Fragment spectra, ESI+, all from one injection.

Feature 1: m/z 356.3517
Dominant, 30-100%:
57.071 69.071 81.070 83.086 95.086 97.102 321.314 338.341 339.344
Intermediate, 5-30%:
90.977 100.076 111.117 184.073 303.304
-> Ion C22H46NO2+, likely [M+H]+ of C22H45NO2; structure open. Class: Fatty Acyls. Confidence 0.90. Elutes at 389 s.
Fragment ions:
m/z 57.071 C4H9+
m/z 69.071 C5H9+
m/z 81.070 C6H9+
m/z 83.086 C6H11+
m/z 95.086 C7H11+
m/z 97.102 C7H13+
m/z 100.076 C5H10NO+
m/z 111.117 C8H15+
m/z 303.304 C22H39+ loss of 2 H2O + NH3
m/z 338.341 C22H44NO+ loss of H2O

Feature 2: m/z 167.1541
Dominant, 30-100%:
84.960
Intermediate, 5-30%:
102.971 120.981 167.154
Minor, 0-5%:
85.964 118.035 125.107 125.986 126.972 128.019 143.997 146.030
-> Best ion formula, uncertain: C10H19N2+. The call may need more than this one scan. Much of the strong signal is not assigned to this ion. Elutes at 523 s.

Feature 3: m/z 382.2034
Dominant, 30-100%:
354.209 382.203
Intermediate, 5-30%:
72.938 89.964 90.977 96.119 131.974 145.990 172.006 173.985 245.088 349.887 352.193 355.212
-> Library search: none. No confident formula. Precursor loses CO to 354.209, CH2O to 352.193. Elutes at 397 s.

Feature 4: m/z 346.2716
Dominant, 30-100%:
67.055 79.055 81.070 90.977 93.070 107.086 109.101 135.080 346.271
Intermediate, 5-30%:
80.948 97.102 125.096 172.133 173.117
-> Tentatively the lipid NAE 18:2 (C20H37NO2, [M+Na]+). This ion alone may not settle the call. Confidence 0.52. Elutes at 356 s.
Fragment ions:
m/z 67.055 C5H7+
m/z 79.055 C6H7+
m/z 81.070 C6H9+
m/z 93.070 C7H9+
m/z 97.102 C7H13+
m/z 107.086 C8H11+
m/z 109.101 C8H13+
m/z 125.096 C8H13O+
m/z 135.080 C9H11O+
m/z 172.133 C9H18NO2+
m/z 346.271 C20H37NNaO2+ (precursor)

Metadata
Instrument: Q Exactive
Study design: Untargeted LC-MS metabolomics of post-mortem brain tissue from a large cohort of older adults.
Run type: blank
Project: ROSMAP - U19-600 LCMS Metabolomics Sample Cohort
Keywords: brain
